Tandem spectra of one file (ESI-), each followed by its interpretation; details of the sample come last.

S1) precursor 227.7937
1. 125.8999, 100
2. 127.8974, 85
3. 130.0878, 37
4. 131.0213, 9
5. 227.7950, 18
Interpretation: Likely inorganic or metal-containing ion. A better scan would help confirm this. Confidence 0.78. Observed at 314 s. Collision energy 77.

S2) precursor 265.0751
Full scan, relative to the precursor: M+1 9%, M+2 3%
1. 59.0139, 100 (C2H3O2-)
2. 66.2809, 6
3. 74.3330, 7
4. 94.7333, 6
5. 96.9603, 12 (HO4S-)
6. 229.3838, 7
Interpretation: C10H17O6S-; most likely C10H18O6S as [M-H]-. No structure assigned. A better scan would help confirm this. Confidence 0.74. Observed at 311 s. Collision energy 77.

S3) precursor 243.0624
1. 59.0139, 100 (C2H3O2-)
2. 79.0863, 5
3. 110.0249, 6 (C5H4NO2-)
4. 153.0310, 24 (C6H5N2O3- (loss of C3H6O3))
5. 208.9787, 5
6. 235.7744, 5
Interpretation: Likely Pseudouridine, O=c1[nH]cc(C2OC(CO)C(O)C2O)c(=O)[nH]1 (C9H12N2O6, [M-H]-). Confidence 0.71. The spectrum may be mixed. Observed at 312 s. Collision energy 77.
Structure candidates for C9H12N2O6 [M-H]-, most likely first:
- Pseudouridine, O=c1[nH]cc(C2OC(CO)C(O)C2O)c(=O)[nH]1: 71%
- O=c1cc(C2OC(CO)C(O)C2O)[nH]c(=O)[nH]1: 4%
- not listed: 25%

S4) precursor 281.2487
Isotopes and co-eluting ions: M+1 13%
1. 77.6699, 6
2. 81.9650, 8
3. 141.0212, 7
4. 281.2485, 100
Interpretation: Ion formula C18H33O2-; adduct and structure open. A better scan would help confirm this. Observed at 320 s. Collision energy 77.

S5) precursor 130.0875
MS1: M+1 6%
1. 44.9982, 1 (CHO2- (loss of C5H11N))
2. 84.0821, 1 (C5H10N- (loss of CH2O2))
3. 130.0875, 100 (precursor)
Interpretation: Ion formula C6H12NO2-; adduct and structure open. Class: Carboxylic acids and derivatives. A better scan would help confirm this. Confidence 0.98. Observed at 314 s. Collision energy 77.

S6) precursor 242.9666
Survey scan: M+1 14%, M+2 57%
1. 59.0139, 100 (C2H3O2-)
2. 59.4334, 5
3. 60.6031, 4
4. 110.9491, 5
5. 128.6714, 4
6. 176.7751, 4
Interpretation: Best ion formula, uncertain: C9H8BrO3-. A better scan would help confirm this. Confidence 0.70. Observed at 319 s. Collision energy 77.

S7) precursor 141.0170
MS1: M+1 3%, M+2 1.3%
1. 56.1240, 1
2. 59.0139, 100 (C2H3O2- (loss of C2H3NaO2))
3. 71.0769, 1
4. 79.2322, 1
Interpretation: Best ion formula, uncertain: C4H6NaO4-. This ion alone may not settle the call. Confidence 0.85. Observed at 313 s. Collision energy 77.

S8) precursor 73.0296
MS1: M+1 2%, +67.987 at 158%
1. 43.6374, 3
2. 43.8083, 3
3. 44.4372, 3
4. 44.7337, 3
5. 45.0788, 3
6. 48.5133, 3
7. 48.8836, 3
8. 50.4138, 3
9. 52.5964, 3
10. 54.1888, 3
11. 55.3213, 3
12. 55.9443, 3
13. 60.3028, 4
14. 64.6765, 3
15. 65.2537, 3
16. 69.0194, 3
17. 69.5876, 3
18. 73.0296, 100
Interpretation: Ion formula C3H5O2-; adduct and structure open. Observed at 313 s. Collision energy 77.

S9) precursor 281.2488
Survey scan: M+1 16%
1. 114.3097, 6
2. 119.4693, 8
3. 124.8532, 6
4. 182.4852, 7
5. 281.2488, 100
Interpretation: Ion formula C18H33O2-; adduct and structure open. A better scan would help confirm this. Observed at 316 s. Collision energy 77.

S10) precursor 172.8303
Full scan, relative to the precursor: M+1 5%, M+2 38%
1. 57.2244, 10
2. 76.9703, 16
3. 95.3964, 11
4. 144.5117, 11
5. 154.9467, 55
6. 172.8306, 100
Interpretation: Likely inorganic or metal-containing ion. A better scan would help confirm this. Confidence 0.78. Observed at 314 s. Collision energy 77.

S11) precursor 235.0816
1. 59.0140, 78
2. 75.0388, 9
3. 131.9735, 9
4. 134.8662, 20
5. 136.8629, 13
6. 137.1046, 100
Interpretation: Precursor loses H3PO4 to 137.1046. The spectrum may be mixed. Observed at 314 s. Collision energy 77.

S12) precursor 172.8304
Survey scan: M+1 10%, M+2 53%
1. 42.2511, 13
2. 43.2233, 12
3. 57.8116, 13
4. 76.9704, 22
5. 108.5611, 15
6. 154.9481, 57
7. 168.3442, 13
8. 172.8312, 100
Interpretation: Likely inorganic or metal-containing ion. A better scan would help confirm this. Confidence 0.78. Observed at 318 s. Collision energy 77.

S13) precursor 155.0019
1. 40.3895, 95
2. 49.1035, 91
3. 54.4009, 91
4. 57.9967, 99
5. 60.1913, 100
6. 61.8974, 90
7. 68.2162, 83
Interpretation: Best ion formula, uncertain: C3H7O5S-. This ion alone may not settle the call. Some main peaks are unassigned, so the spectrum may be mixed. Observed at 313 s. Collision energy 77.

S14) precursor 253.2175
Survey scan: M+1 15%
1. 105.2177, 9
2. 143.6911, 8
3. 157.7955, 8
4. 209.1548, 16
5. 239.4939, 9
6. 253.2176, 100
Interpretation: Ion formula C16H29O2-; adduct and structure open. A better scan would help confirm this. Observed at 311 s. Collision energy 77.

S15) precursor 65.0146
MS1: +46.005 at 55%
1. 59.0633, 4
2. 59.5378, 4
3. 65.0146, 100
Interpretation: Ion formula C3HN2-; adduct and structure open. This ion alone may not settle the call. Observed at 312 s. Collision energy 77.

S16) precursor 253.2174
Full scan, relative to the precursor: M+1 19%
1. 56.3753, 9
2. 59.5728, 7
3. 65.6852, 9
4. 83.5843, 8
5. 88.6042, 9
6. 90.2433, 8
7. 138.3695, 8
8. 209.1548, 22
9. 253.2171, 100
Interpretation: Ion formula C16H29O2-; adduct and structure open. A better scan would help confirm this. Observed at 318 s. Collision energy 77.

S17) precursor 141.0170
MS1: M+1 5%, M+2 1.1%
1. 41.3410, 1
2. 50.5010, 1
3. 59.0139, 100 (C2H3O2- (loss of C2H3NaO2))
4. 63.1865, 1
5. 79.0443, 1
6. 79.0801, 1
Interpretation: Best ion formula, uncertain: C4H6NaO4-. This ion alone may not settle the call. Confidence 0.88. Observed at 309 s. Collision energy 77.

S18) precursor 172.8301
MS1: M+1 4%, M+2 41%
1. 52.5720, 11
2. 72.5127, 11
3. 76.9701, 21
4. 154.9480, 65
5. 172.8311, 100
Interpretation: Likely inorganic or metal-containing ion. A better scan would help confirm this. Confidence 0.78. Observed at 310 s. Collision energy 77.

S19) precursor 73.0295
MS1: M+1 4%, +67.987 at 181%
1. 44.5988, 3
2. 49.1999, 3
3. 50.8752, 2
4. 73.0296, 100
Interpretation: Ion formula C3H5O2-; adduct and structure open. A better scan would help confirm this. Observed at 310 s. Collision energy 77.

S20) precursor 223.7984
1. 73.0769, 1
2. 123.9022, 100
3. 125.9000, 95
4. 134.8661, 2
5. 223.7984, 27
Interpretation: Likely inorganic or metal-containing ion. A better scan would help confirm this. Confidence 0.78. Observed at 315 s. Collision energy 77.

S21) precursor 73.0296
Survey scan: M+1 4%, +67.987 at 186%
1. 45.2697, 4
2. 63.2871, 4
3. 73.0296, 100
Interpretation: Ion formula C3H5O2-; adduct and structure open. A better scan would help confirm this. Observed at 317 s. Collision energy 77.

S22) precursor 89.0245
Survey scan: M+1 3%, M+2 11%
1. 43.0190, 40 (C2H3O- (loss of CH2O2))
2. 52.2778, 10
3. 76.1779, 9
4. 89.0245, 100 (precursor)
Interpretation: Ion formula C3H5O3-; adduct and structure open. A better scan would help confirm this. Confidence 0.98. Observed at 313 s. Collision energy 77.

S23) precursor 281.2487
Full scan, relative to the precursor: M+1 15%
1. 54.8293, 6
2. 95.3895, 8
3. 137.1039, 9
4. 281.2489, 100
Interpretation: Ion formula C18H33O2-; adduct and structure open. A better scan would help confirm this. Observed at 312 s. Collision energy 77.

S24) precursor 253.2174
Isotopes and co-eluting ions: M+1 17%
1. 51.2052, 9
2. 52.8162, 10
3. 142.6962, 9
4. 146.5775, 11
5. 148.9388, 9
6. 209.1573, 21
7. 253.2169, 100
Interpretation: Ion formula C16H29O2-; adduct and structure open. A better scan would help confirm this. Observed at 315 s. Collision energy 77.

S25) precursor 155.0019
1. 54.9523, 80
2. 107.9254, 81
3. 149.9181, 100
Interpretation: Best ion formula, uncertain: C3H7O5S-. This ion alone may not settle the call. Some main peaks are unassigned, so the spectrum may be mixed. Observed at 319 s. Collision energy 77.

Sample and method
Acquired on: Thermo Orbitrap Exploris 240
Run type: pooled QC
Run details: material: Bacterial cells
Project: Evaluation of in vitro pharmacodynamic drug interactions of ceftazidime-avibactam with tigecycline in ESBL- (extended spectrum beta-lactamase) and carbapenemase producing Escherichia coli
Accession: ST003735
